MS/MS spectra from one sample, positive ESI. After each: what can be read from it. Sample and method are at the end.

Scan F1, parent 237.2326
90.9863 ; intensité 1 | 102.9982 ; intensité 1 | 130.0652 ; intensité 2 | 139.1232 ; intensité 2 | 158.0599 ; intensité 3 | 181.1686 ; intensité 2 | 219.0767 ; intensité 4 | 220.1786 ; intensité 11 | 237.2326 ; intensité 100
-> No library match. Formula: undetermined. Fragments with one fitting formula: 139.1232 C8H15N2+. Elutes at 205 s.

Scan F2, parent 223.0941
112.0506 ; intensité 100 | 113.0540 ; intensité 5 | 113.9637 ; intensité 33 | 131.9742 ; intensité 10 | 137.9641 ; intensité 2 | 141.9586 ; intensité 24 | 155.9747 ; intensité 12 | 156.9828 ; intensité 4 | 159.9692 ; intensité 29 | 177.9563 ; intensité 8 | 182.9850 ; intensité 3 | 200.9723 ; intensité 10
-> Ion formula C8H11N6O2+; adduct and structure open. Much of the strong signal is not assigned to this ion. Elutes at 205 s.

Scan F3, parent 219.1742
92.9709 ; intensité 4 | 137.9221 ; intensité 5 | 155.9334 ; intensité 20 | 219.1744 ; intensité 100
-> Best ion formula, uncertain: C15H23O+. This scan alone may not settle the call. Elutes at 159 s.

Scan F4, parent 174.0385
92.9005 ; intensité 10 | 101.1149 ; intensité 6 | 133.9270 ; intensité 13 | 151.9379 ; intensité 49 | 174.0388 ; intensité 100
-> Likely inorganic or metal-containing ion. Elutes at 180 s.

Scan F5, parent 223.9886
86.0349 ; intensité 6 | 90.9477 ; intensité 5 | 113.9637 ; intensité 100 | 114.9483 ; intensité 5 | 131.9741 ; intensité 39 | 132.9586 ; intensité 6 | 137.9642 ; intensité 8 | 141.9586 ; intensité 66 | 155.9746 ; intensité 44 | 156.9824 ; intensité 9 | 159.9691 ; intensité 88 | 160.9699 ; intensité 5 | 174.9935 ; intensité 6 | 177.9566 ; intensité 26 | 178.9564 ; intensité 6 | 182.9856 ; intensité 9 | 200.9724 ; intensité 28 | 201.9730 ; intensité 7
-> Likely inorganic or metal-containing ion. Elutes at 173 s.

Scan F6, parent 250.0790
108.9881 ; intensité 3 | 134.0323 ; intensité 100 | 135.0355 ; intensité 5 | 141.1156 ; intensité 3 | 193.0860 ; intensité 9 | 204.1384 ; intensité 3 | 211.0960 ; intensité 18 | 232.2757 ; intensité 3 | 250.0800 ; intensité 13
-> Tentatively Deoxycytidine, N=c1ccn(C2CC(O)C(CO)O2)c(O)n1 (C9H13N3O4, [M+Na]+). Elutes at 192 s.
Annotated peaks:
  m/z 134.0323 C4H5N3NaO+
  m/z 250.0800 C9H13N3NaO4+ precursor
Structure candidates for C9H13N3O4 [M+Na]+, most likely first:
  62% Deoxycytidine, N=c1ccn(C2CC(O)C(CO)O2)c(O)n1
  4% CC1OC(n2ccc(N)nc2=O)C(O)C1O
  34% other

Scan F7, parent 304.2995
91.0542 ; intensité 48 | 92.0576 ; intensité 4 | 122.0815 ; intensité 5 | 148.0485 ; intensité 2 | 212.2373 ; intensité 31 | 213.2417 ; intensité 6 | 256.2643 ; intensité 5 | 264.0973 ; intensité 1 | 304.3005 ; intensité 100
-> Ion formula C21H38N+; adduct and structure open. Class: Benzene and substituted derivatives. This scan alone may not settle the call. Elutes at 205 s.
Annotated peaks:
  m/z 91.0542 C7H7+
  m/z 212.2373 C14H30N+ loss of C7H8
  m/z 304.3005 C21H38N+ precursor

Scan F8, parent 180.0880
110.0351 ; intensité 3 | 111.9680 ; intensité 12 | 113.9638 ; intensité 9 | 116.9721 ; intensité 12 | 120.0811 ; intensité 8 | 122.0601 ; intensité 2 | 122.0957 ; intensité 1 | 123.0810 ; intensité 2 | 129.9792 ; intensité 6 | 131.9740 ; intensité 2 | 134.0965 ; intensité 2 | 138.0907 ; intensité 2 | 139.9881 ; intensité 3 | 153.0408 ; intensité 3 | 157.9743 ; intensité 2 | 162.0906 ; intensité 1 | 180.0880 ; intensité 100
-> Best ion formula, uncertain: C7H10N5O+. The call may need more than this one scan. Elutes at 157 s.

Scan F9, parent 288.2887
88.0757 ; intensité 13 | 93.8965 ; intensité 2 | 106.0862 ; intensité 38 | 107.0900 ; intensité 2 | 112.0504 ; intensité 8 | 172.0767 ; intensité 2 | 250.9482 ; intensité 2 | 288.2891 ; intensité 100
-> Best ion formula, uncertain: C17H38NO2+. This scan alone may not settle the call. Elutes at 190 s.
Annotated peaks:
  m/z 88.0757 C4H10NO+
  m/z 106.0862 C4H12NO2+
  m/z 288.2891 C17H38NO2+ precursor
Structure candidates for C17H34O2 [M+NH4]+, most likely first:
  23% FA 17:0, CCCCCCCCCCCCCCCCC(=O)O
  13% Methyl hexadecanoate, CCCCCCCCCCCCCCCC(=O)OC
  64% other

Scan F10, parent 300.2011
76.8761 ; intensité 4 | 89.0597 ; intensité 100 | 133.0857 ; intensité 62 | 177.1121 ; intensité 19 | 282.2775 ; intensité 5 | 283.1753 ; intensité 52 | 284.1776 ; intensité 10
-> Likely Hexaethylene glycol, OCCOCCOCCOCCOCCOCCO (C12H26O7, [M+NH4]+). Class: Organooxygen compounds. Elutes at 187 s.
Annotated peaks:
  m/z 89.0597 C4H9O2+
  m/z 133.0857 C6H13O3+
  m/z 283.1753 C12H27O7+ loss of NH3
Structure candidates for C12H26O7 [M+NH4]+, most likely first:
  72% Hexaethylene glycol, OCCOCCOCCOCCOCCOCCO
  28% other

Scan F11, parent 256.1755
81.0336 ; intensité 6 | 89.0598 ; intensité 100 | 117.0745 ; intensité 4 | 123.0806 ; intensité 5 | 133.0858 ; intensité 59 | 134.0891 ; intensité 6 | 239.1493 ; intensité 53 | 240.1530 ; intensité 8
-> Likely pentaethylene glycol, OCCOCCOCCOCCOCCO or a close isomer (C10H22O6, [M+NH4]+). Class: Organooxygen compounds. Elutes at 161 s.
Annotated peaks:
  m/z 81.0336 C5H5O+
  m/z 89.0598 C4H9O2+
  m/z 123.0806 C8H11O+
  m/z 133.0858 C6H13O3+
  m/z 239.1493 C10H23O6+ loss of NH3
Structure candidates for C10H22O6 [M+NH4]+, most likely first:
  45% pentaethylene glycol, OCCOCCOCCOCCOCCO
  55% other

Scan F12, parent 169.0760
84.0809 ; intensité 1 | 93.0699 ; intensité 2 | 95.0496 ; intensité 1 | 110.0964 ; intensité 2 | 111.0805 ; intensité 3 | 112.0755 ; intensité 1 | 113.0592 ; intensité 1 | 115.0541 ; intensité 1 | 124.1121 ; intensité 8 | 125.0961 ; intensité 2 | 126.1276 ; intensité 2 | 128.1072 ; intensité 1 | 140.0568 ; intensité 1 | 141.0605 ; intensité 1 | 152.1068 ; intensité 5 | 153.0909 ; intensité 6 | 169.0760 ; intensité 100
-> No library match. Formula: undetermined. Fragments with one fitting formula: 115.0541 C9H7+, 93.0699 C7H9+. Elutes at 176 s.

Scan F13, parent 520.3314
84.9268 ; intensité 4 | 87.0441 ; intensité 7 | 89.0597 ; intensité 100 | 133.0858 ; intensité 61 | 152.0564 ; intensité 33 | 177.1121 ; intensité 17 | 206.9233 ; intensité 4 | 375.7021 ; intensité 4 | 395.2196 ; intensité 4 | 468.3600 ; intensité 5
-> Likely undecaethylene glycol, OCCOCCOCCOCCOCCOCCOCCOCCOCCOCCOCCO (C22H46O12, [M+NH4]+). Class: Organooxygen compounds. Elutes at 185 s.
Annotated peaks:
  m/z 87.0441 C4H7O2+
  m/z 89.0597 C4H9O2+
  m/z 133.0858 C6H13O3+
  m/z 177.1121 C8H17O4+
Structure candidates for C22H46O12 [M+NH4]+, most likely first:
  79% undecaethylene glycol, OCCOCCOCCOCCOCCOCCOCCOCCOCCOCCOCCO
  21% other

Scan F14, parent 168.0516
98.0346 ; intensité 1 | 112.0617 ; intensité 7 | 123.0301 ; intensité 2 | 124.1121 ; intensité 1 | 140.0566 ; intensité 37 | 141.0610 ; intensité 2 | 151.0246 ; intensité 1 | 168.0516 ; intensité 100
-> Likely 8-Hydroxy-guanine, Nc1nc(=O)c2[nH]c(=O)[nH]c2[nH]1 (C5H5N5O2, [M+H]+). Class: Imidazopyrimidines. Elutes at 160 s.
Annotated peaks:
  m/z 123.0301 C4H3N4O+ loss of CH3NO
  m/z 168.0516 C5H6N5O2+ precursor
Structure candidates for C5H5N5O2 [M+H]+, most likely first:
  86% 8-Hydroxy-guanine, Nc1nc(=O)c2[nH]c(=O)[nH]c2[nH]1
  14% other

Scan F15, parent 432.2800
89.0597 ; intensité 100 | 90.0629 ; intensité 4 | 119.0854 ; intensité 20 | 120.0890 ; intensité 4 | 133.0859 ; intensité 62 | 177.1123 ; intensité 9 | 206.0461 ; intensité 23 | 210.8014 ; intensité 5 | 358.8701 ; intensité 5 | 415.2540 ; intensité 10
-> Likely Nonaethylene glycol, OCCOCCOCCOCCOCCOCCOCCOCCOCCO (C18H38O10, [M+NH4]+). Class: Organooxygen compounds. Elutes at 200 s.
Annotated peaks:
  m/z 89.0597 C4H9O2+
  m/z 119.0854 C9H11+
  m/z 133.0859 C6H13O3+
  m/z 177.1123 C8H17O4+
  m/z 415.2540 C18H39O10+ loss of NH3
Structure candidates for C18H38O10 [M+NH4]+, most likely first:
  84% Nonaethylene glycol, OCCOCCOCCOCCOCCOCCOCCOCCOCCO
  16% other

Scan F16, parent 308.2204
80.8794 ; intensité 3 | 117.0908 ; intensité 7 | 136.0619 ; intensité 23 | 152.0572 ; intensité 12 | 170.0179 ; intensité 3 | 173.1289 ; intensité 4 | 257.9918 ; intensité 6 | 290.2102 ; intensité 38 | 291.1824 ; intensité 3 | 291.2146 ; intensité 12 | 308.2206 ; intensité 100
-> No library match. Formula: undetermined. Mass differences fit H2O to 290.2102. Fragments with one fitting formula: 173.1289 C8H17N2O2+, 136.0619 C5H6N5+, 117.0908 C6H13O2+. Elutes at 158 s.

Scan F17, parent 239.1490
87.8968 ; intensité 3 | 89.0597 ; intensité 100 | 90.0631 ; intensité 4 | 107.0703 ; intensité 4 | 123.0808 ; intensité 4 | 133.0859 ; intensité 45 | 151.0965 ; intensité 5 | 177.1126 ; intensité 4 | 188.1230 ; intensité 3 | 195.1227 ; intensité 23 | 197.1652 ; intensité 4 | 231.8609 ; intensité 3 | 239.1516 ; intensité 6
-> Likely pentaethylene glycol, OCCOCCOCCOCCOCCO or a close isomer (C10H22O6, [M+H]+). Class: Organooxygen compounds. Elutes at 170 s.
Annotated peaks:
  m/z 89.0597 C4H9O2+
  m/z 123.0808 C8H11O+
  m/z 133.0859 C6H13O3+
  m/z 151.0965 C6H15O4+ loss of C4H8O2
  m/z 195.1227 C8H19O5+ loss of C2H4O
  m/z 239.1516 C10H23O6+ precursor
Structure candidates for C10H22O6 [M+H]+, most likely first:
  46% pentaethylene glycol, OCCOCCOCCOCCOCCO
  54% other

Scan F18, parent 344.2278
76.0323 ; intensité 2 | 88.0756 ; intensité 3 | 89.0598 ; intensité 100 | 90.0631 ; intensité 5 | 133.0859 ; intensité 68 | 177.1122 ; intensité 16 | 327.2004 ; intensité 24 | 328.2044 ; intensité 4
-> Tentatively heptaethylene glycol, OCCOCCOCCOCCOCCOCCOCCO (C14H30O8, [M+NH4]+). Class: Organooxygen compounds. Elutes at 179 s.
Annotated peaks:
  m/z 89.0598 C4H9O2+
  m/z 133.0859 C6H13O3+
  m/z 177.1122 C8H17O4+
  m/z 327.2004 C14H31O8+ loss of NH3
Structure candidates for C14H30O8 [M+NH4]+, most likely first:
  67% heptaethylene glycol, OCCOCCOCCOCCOCCOCCOCCO
  33% other

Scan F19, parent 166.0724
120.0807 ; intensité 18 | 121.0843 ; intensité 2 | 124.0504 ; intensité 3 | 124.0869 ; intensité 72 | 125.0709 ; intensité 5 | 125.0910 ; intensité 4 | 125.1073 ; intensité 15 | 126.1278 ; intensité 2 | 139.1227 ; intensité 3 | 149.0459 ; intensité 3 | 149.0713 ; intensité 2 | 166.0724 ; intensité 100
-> Best ion formula, uncertain: C6H8N5O+. Elutes at 176 s.

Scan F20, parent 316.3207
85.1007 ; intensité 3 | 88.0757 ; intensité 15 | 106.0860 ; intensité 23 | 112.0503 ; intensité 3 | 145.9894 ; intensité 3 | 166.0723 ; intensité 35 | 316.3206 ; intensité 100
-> Ion formula C19H42NO2+; adduct and structure open. This scan alone may not settle the call. Elutes at 189 s.
Annotated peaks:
  m/z 85.1007 C6H13+
  m/z 88.0757 C4H10NO+
  m/z 106.0860 C4H12NO2+
  m/z 316.3206 C19H42NO2+ precursor
Structure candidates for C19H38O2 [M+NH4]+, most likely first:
  30% FA 19:0, CCCCCCCCCCCCCCCCCCC(=O)O
  9% Methyl stearate, CCCCCCCCCCCCCCCCCC(=O)OC
  61% other

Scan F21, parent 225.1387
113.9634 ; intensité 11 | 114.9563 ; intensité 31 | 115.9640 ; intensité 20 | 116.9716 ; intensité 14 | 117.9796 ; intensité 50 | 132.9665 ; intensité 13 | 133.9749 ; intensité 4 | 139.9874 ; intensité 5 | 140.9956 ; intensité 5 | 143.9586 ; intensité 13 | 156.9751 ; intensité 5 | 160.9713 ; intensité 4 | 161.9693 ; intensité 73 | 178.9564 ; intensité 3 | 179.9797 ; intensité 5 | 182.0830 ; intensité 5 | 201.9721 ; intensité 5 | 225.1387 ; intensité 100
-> Likely inorganic or metal-containing ion. Elutes at 194 s.

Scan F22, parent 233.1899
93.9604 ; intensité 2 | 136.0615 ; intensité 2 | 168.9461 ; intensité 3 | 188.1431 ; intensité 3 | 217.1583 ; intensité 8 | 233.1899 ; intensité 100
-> Best ion formula, uncertain: C16H25O+. Elutes at 186 s.

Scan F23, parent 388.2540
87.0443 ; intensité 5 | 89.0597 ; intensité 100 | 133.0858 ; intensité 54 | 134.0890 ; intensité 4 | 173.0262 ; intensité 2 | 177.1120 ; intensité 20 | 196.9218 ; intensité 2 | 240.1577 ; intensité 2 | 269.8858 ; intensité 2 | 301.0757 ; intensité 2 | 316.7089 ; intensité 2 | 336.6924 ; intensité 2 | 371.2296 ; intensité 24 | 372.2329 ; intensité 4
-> Tentatively Octaethylene glycol, OCCOCCOCCOCCOCCOCCOCCOCCO (C16H34O9, [M+NH4]+). Class: Organooxygen compounds. Elutes at 196 s.
Annotated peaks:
  m/z 87.0443 C4H7O2+
  m/z 89.0597 C4H9O2+
  m/z 133.0858 C6H13O3+
  m/z 177.1120 C8H17O4+
Structure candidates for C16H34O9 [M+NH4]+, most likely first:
  70% Octaethylene glycol, OCCOCCOCCOCCOCCOCCOCCOCCO
  30% other

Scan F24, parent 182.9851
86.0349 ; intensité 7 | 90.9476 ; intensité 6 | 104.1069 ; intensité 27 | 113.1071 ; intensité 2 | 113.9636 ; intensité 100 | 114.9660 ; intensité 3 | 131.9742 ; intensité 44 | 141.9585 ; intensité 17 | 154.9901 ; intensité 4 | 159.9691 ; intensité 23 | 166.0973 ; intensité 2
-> Likely inorganic or metal-containing ion. Elutes at 191 s.

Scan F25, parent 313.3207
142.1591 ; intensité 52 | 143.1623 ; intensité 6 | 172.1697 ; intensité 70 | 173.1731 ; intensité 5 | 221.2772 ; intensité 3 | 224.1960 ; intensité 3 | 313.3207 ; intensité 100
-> Likely formula C19H40N2O ([M+H]+, ion C19H41N2O+). This scan alone may not settle the call. Elutes at 200 s.
Annotated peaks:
  m/z 142.1591 C9H20N+
  m/z 172.1697 C10H22NO+
  m/z 313.3207 C19H41N2O+ precursor

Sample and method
Sample origin: Homo sapiens
Instrument: Q Exactive
Treatment: tobramycin
Clinical group: cystic fibrosis
Aspergillus reads: present
Material: sputum
Method: HILIC positive DDA Q Exactive
Extract: methanol, then water/methanol 4:1
Project: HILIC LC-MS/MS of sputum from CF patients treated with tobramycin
